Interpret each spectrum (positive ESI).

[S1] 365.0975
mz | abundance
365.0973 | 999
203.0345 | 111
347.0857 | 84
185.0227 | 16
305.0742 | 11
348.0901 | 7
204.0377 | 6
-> Mass differences fit H2O to 347.0857. Formula candidates: C17H18FN2O4S+ (92% of fragment height). If right, neutral C17H17FN2O4S, [M+H]+. Assuming C17H18FN2O4S+: fragment formulas: 347.0857 C17H16FN2O3S+, 305.0742 C15H14FN2O2S+, 203.0345 C11H7O4+. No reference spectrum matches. Observed at 17 s.

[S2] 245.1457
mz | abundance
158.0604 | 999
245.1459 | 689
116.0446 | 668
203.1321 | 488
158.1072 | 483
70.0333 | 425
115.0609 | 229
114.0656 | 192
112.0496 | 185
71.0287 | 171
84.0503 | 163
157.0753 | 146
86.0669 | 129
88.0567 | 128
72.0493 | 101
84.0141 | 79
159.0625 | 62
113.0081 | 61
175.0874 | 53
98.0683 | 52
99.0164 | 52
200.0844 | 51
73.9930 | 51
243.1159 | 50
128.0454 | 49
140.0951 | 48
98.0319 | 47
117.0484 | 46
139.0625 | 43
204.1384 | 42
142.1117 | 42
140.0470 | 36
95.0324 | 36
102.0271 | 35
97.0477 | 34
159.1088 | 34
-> No confident formula. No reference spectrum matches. Observed at 24 s.

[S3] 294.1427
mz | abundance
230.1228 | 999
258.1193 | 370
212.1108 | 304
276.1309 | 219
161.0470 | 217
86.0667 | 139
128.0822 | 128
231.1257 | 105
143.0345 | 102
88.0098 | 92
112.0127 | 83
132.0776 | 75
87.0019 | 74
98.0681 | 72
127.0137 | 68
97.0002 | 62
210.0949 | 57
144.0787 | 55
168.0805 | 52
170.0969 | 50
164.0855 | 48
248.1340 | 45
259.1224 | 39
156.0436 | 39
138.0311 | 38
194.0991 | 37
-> Mass differences fit H2O to 276.1309. No confident formula. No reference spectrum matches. Observed at 25 s.

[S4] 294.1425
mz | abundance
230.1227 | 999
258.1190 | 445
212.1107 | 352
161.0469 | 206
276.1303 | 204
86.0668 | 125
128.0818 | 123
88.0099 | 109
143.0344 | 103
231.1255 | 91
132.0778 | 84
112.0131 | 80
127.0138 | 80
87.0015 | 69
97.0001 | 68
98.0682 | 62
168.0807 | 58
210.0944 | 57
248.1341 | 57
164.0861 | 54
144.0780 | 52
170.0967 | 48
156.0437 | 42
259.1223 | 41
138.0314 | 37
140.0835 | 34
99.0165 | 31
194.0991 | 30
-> Mass differences fit H2O to 276.1303. By mass alone: 128.0818 C5H10N3O+. No confident formula. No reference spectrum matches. Observed at 27 s.

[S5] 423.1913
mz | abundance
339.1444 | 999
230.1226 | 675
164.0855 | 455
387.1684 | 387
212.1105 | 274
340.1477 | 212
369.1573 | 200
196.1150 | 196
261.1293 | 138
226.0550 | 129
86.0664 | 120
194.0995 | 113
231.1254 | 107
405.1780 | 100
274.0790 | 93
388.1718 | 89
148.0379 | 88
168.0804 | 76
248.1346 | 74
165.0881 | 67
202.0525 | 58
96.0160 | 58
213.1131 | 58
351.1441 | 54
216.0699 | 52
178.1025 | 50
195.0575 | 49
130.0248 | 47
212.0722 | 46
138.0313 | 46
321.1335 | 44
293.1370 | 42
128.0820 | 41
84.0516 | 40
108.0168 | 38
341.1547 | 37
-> Mass differences fit 2 H2O to 387.1684, 3 H2O to 369.1573. No confident formula. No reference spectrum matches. Observed at 29 s.

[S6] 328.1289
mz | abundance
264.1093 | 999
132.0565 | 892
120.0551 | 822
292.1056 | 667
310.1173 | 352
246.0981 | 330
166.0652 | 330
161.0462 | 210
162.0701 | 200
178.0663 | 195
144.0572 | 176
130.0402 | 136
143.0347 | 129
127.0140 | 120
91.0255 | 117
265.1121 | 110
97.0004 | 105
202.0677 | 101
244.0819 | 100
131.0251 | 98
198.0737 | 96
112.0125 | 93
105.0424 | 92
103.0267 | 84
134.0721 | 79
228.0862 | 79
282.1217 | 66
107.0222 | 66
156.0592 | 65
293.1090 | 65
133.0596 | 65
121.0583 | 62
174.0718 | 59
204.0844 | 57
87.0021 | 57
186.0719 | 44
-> Mass differences fit H2O to 310.1173. By mass alone: 120.0551 C6H6N3+. No confident formula. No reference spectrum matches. Observed at 34 s.

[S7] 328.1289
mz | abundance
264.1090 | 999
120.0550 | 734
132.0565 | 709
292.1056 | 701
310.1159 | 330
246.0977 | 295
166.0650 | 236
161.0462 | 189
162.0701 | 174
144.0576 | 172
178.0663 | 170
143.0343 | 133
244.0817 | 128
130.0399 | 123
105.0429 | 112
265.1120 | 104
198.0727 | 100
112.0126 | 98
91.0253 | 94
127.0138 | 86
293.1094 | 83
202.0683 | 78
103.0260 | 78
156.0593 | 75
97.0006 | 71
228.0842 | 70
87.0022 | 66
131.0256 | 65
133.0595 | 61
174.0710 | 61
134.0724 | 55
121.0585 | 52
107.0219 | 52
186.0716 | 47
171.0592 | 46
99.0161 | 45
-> By mass alone: 130.0399 C7H4N3+, 120.0550 C6H6N3+. No confident formula. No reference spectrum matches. Observed at 35 s.

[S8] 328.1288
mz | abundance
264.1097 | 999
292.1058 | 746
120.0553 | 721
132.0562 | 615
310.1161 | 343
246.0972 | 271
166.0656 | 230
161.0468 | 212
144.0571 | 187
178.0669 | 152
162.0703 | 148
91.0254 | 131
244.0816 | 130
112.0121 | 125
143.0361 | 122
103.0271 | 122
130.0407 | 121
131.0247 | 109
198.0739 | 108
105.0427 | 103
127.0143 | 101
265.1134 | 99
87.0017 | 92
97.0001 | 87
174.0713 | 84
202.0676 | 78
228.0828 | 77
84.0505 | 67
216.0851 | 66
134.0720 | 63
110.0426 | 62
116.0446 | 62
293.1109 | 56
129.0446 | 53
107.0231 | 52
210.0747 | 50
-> By mass alone: 129.0446 C8H5N2+, 120.0553 C6H6N3+. No confident formula. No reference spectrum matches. Observed at 38 s.

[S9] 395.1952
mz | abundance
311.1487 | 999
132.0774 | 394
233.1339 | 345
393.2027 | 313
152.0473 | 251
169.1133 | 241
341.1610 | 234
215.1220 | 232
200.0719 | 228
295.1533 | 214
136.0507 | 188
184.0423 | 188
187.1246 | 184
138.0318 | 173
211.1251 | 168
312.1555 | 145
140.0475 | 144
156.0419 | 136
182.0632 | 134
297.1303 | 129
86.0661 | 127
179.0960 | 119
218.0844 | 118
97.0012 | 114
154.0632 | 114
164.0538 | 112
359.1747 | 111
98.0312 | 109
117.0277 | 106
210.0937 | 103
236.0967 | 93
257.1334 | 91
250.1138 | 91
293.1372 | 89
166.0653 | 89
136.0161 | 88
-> Mass differences fit 2 H2O to 359.1747. No confident formula. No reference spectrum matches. Observed at 44 s.

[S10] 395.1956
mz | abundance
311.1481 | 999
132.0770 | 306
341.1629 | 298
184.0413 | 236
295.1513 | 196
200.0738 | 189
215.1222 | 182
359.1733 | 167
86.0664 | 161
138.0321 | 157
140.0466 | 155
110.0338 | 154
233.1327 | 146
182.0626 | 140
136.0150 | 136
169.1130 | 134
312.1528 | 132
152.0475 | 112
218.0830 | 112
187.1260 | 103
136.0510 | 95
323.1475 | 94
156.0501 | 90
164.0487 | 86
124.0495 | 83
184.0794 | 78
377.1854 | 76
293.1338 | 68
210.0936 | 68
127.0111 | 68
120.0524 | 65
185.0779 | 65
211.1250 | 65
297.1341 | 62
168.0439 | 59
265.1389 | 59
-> Mass differences fit 2 H2O to 359.1733, 3 H2O to 341.1629. No confident formula. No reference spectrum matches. Observed at 48 s.

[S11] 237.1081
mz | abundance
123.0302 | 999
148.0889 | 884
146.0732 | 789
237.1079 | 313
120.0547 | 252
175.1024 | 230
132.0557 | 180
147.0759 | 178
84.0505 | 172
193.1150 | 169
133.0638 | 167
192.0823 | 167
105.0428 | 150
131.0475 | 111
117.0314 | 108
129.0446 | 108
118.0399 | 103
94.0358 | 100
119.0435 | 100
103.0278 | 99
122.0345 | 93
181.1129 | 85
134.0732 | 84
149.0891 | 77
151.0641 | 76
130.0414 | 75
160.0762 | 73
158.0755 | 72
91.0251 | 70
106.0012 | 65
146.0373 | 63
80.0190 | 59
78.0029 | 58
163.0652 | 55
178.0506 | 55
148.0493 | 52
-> By mass alone: 122.0345 C5H4N3O+, 118.0399 C6H4N3+. No confident formula. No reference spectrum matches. Observed at 48 s.

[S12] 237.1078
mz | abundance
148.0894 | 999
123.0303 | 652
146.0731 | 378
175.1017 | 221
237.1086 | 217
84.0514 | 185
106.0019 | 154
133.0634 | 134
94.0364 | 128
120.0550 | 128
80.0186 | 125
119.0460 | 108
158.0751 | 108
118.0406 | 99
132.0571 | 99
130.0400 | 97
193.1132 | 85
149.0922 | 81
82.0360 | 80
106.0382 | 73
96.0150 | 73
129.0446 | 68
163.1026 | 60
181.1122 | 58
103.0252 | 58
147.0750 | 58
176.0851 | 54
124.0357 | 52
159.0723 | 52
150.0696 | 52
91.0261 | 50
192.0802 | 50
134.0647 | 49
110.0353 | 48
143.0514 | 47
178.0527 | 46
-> By mass alone: 130.0400 C7H4N3+, 120.0550 C6H6N3+. No confident formula. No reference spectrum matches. Observed at 49 s.

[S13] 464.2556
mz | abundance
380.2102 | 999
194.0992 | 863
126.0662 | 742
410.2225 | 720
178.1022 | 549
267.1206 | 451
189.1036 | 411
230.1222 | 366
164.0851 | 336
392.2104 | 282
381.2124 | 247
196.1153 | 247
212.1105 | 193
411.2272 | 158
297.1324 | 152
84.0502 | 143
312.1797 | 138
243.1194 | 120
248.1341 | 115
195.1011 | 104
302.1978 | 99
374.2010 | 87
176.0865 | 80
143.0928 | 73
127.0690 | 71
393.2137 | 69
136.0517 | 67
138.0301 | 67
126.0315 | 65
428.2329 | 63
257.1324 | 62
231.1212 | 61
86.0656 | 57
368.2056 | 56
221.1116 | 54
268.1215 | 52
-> Mass differences fit 3 H2O to 410.2225. By mass alone: 126.0662 C5H8N3O+. No confident formula. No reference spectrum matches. Observed at 50 s.

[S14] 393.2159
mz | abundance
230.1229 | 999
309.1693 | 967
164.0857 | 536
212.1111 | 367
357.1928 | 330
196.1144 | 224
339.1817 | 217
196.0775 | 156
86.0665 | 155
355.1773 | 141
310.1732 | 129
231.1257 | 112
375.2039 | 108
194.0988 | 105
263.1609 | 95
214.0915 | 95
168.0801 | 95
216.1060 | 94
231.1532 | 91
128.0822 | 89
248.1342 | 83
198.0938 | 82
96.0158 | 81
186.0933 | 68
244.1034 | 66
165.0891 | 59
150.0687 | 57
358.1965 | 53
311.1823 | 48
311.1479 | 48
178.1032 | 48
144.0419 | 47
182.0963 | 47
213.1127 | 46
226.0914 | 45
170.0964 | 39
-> Mass differences fit H2O to 375.2039, 2 H2O to 357.1928. No confident formula. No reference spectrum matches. Observed at 55 s.

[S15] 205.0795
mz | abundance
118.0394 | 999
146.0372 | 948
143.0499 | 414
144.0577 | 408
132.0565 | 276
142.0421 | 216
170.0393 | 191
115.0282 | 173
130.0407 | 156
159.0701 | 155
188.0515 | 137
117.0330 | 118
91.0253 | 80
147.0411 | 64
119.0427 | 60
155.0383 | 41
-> Mass differences fit NH3 to 188.0515. No confident formula. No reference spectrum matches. Observed at 56 s.

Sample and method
Sample origin: Amycolatopsis sp. AA4
Instrument: impact HD
This injection: medium: ISP2 agar; extract: 50% methanol in water; genome: CP024894; time: 4 days; method: C18 reversed phase, positive ESI, Q-TOF (impact HD); strain: AA4
Dataset: Amycolatopsis sp AA4 - small dataset
Repository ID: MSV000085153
